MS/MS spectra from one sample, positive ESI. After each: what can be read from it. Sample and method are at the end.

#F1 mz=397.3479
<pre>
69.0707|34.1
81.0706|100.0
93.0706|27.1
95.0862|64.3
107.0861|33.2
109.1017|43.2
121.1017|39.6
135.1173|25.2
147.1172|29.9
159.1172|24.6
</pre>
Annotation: By mass alone: 159.1172 C12H15+, 147.1172 C11H15+, 135.1173 C10H15+, 109.1017 C8H13+, 107.0861 C8H11+, 95.0862 C7H11+. No formula scored well. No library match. Eluted at 476 s.

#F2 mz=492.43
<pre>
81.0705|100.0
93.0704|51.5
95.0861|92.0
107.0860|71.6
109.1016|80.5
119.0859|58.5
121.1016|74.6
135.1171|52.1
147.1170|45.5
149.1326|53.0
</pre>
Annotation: By mass alone: 149.1326 C11H17+, 147.1170 C11H15+, 135.1171 C10H15+, 119.0859 C9H11+, 109.1016 C8H13+, 107.0860 C8H11+, 95.0861 C7H11+, 93.0704 C7H9+. No formula scored well. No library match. Eluted at 474 s.

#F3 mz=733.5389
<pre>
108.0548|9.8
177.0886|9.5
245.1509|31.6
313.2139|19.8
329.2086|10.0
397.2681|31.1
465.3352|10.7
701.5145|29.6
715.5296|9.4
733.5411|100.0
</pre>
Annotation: No formula scored well. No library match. Eluted at 483 s.

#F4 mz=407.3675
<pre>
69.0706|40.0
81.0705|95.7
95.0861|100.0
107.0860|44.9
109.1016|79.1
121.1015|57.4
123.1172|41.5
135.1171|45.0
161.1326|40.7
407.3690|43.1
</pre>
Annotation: By mass alone: 161.1326 C12H17+, 135.1171 C10H15+, 123.1172 C9H15+, 109.1016 C8H13+, 107.0860 C8H11+, 95.0861 C7H11+. No formula scored well. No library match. Eluted at 474 s.

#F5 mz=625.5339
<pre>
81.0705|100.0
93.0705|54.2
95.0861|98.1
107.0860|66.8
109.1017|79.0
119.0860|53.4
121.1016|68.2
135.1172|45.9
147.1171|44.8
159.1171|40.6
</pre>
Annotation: By mass alone: 159.1171 C12H15+, 147.1171 C11H15+, 135.1172 C10H15+, 119.0860 C9H11+, 109.1017 C8H13+, 107.0860 C8H11+, 95.0861 C7H11+, 93.0705 C7H9+. No formula scored well. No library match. Eluted at 480 s.

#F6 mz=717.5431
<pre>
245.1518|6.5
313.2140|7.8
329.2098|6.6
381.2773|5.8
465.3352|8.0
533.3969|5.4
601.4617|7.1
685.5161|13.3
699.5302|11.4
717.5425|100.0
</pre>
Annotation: No formula scored well. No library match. Eluted at 479 s.

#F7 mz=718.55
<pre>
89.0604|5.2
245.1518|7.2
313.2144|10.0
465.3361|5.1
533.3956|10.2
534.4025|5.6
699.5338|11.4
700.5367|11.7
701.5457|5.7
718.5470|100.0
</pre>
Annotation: No formula scored well. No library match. Eluted at 472 s.

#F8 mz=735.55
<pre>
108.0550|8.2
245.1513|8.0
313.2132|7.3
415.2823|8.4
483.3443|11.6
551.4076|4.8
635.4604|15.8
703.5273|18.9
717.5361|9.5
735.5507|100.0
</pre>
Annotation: No formula scored well. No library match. Eluted at 476 s.

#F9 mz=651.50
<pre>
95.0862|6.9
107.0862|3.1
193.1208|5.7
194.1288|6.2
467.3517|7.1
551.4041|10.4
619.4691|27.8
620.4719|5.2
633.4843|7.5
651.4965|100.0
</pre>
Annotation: By mass alone: 95.0862 C7H11+. No formula scored well. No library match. Eluted at 471 s.

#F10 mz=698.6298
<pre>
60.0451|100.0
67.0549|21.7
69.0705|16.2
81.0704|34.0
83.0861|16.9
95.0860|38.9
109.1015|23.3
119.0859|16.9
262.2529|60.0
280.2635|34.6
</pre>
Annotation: By mass alone: 119.0859 C9H11+, 109.1015 C8H13+, 95.0860 C7H11+, 83.0861 C6H11+, 81.0704 C6H9+. No formula scored well. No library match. Eluted at 473 s.

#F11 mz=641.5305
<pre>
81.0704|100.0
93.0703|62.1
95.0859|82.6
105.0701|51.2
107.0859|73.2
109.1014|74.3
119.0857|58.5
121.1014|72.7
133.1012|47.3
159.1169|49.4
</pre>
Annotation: By mass alone: 159.1169 C12H15+, 133.1012 C10H13+, 119.0857 C9H11+, 109.1014 C8H13+, 107.0859 C8H11+, 105.0701 C8H9+, 95.0859 C7H11+, 93.0703 C7H9+, 81.0704 C6H9+. No formula scored well. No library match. Eluted at 478 s.

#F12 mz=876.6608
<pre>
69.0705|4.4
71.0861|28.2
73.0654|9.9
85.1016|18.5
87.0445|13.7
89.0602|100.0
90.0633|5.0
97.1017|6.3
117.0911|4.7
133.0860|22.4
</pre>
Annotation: By mass alone: 133.0860 C6H13O3+, 97.1017 C7H13+, 89.0602 C4H9O2+, 87.0445 C4H7O2+, 85.1016 C6H13+, 73.0654 C4H9O+, 71.0861 C5H11+. Often a marker: 133.0860 (polyethylene glycol unit), 89.0602 (polyethylene glycol unit); isomers are possible. No formula scored well. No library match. Eluted at 484 s.

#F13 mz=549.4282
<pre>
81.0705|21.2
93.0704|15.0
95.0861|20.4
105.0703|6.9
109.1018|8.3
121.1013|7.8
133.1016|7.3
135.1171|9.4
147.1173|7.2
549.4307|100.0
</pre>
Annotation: By mass alone: 147.1173 C11H15+, 135.1171 C10H15+, 133.1016 C10H13+, 109.1018 C8H13+, 105.0703 C8H9+, 95.0861 C7H11+, 93.0704 C7H9+, 81.0705 C6H9+. No formula scored well. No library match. Eluted at 473 s.

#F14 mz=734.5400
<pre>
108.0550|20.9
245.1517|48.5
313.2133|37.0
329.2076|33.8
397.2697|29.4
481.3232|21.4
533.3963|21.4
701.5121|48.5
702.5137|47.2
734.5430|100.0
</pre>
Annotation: No formula scored well. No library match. Eluted at 472 s.

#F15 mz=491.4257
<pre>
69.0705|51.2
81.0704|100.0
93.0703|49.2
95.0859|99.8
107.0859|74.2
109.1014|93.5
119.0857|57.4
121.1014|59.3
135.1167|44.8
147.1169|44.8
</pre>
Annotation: By mass alone: 147.1169 C11H15+, 135.1167 C10H15+, 119.0857 C9H11+, 109.1014 C8H13+, 107.0859 C8H11+, 95.0859 C7H11+, 93.0703 C7H9+, 81.0704 C6H9+. No formula scored well. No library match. Eluted at 478 s.

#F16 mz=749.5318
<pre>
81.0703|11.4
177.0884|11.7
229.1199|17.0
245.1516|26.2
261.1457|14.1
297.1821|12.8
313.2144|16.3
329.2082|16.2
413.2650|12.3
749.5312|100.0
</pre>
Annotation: By mass alone: 81.0703 C6H9+. No formula scored well. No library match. Eluted at 473 s.

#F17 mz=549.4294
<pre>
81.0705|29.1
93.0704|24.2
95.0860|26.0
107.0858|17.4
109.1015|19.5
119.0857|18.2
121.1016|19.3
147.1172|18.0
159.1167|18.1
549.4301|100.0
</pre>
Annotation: By mass alone: 159.1167 C12H15+, 147.1172 C11H15+, 119.0857 C9H11+, 109.1015 C8H13+, 107.0858 C8H11+, 95.0860 C7H11+, 93.0704 C7H9+, 81.0705 C6H9+. No formula scored well. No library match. Eluted at 477 s.

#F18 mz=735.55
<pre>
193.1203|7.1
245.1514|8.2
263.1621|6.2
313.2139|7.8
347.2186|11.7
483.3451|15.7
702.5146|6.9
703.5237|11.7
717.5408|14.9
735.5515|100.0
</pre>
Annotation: No formula scored well. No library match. Eluted at 473 s.

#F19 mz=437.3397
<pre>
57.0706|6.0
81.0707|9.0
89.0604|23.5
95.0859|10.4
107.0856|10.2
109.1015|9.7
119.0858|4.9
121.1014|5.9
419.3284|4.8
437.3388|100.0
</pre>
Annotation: By mass alone: 119.0858 C9H11+, 109.1015 C8H13+, 107.0856 C8H11+, 95.0859 C7H11+. No formula scored well. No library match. Eluted at 471 s.

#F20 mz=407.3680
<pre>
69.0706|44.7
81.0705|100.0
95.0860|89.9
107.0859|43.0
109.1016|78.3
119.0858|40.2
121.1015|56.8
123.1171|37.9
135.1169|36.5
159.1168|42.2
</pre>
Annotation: By mass alone: 159.1168 C12H15+, 135.1169 C10H15+, 123.1171 C9H15+, 119.0858 C9H11+, 109.1016 C8H13+, 107.0859 C8H11+, 95.0860 C7H11+, 81.0705 C6H9+. No formula scored well. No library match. Eluted at 477 s.

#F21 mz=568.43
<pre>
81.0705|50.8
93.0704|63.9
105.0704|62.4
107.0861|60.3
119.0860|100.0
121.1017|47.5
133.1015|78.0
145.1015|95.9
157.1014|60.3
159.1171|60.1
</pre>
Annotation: By mass alone: 159.1171 C12H15+, 157.1014 C12H13+, 145.1015 C11H13+, 133.1015 C10H13+, 119.0860 C9H11+, 107.0861 C8H11+, 105.0704 C8H9+, 93.0704 C7H9+, 81.0705 C6H9+. No formula scored well. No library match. Eluted at 485 s.

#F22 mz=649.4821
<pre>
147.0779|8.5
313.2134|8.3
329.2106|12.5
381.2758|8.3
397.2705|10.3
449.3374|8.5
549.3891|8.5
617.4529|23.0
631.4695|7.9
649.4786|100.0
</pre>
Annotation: No formula scored well. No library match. Eluted at 480 s.

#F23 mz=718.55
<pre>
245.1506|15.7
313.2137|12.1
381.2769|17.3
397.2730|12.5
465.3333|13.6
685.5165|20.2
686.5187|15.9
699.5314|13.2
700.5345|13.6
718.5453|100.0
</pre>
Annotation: No formula scored well. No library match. Eluted at 479 s.

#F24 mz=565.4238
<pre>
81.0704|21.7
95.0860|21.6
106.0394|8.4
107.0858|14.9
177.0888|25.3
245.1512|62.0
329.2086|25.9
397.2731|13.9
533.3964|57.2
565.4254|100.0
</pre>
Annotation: By mass alone: 107.0858 C8H11+, 95.0860 C7H11+, 81.0704 C6H9+. No formula scored well. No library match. Eluted at 475 s.

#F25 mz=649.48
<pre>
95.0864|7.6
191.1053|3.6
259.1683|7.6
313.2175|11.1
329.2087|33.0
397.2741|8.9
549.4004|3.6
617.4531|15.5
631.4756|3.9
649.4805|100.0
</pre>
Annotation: No formula scored well. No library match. Eluted at 476 s.

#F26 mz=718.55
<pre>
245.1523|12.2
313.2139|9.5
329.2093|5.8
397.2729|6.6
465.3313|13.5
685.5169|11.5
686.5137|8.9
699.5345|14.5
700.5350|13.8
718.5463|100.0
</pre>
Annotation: No formula scored well. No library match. Eluted at 476 s.

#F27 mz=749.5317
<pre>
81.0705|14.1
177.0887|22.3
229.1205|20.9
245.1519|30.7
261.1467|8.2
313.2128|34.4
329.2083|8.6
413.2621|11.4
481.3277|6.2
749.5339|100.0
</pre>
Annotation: By mass alone: 81.0705 C6H9+. No formula scored well. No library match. Eluted at 476 s.

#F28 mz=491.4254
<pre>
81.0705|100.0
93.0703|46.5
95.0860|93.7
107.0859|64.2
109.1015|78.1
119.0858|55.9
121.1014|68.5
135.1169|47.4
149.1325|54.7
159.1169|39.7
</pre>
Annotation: By mass alone: 159.1169 C12H15+, 149.1325 C11H17+, 135.1169 C10H15+, 119.0858 C9H11+, 109.1015 C8H13+, 107.0859 C8H11+, 95.0860 C7H11+, 93.0703 C7H9+, 81.0705 C6H9+. No formula scored well. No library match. Eluted at 474 s.

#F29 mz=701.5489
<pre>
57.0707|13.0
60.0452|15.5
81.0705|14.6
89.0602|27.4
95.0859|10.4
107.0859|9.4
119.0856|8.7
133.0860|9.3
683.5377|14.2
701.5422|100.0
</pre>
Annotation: By mass alone: 133.0860 C6H13O3+, 119.0856 C9H11+, 107.0859 C8H11+, 95.0859 C7H11+, 89.0602 C4H9O2+, 81.0705 C6H9+. Often a marker: 133.0860 (polyethylene glycol unit), 89.0602 (polyethylene glycol unit); isomers are possible. No formula scored well. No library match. Eluted at 477 s.

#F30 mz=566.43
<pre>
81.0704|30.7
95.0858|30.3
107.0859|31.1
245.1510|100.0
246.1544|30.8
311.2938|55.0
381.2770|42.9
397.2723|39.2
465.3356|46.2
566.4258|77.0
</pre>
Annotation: By mass alone: 107.0859 C8H11+, 95.0858 C7H11+, 81.0704 C6H9+. No formula scored well. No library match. Eluted at 473 s.

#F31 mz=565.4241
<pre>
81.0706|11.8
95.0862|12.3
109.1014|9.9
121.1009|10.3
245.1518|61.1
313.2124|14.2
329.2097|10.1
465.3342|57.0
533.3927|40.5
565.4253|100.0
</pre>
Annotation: By mass alone: 109.1014 C8H13+, 95.0862 C7H11+. No formula scored well. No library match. Eluted at 472 s.

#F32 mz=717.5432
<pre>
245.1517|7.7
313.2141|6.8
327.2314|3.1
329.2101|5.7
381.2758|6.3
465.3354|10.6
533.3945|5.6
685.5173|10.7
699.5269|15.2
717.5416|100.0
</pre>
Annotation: No formula scored well. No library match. Eluted at 476 s.

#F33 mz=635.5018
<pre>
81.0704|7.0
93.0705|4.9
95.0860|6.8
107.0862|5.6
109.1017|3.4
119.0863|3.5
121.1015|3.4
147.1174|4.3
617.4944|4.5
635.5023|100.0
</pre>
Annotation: By mass alone: 147.1174 C11H15+, 109.1017 C8H13+, 107.0862 C8H11+, 95.0860 C7H11+, 93.0705 C7H9+, 81.0704 C6H9+. No formula scored well. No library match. Eluted at 475 s.

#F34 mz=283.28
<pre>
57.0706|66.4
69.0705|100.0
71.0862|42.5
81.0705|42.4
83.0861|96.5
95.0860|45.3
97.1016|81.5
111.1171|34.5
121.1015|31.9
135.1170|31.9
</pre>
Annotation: By mass alone: 83.0861 C6H11+, 81.0705 C6H9+. No formula scored well. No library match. Eluted at 475 s.

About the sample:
Sample origin: Euphorbiaceae
Acquired on: Q-Exactive Plus
Preparation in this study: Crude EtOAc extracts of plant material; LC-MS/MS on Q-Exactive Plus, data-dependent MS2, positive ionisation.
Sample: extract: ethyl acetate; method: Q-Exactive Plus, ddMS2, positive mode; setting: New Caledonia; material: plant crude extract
Study: New Caledonian Euphorbiaceae part2
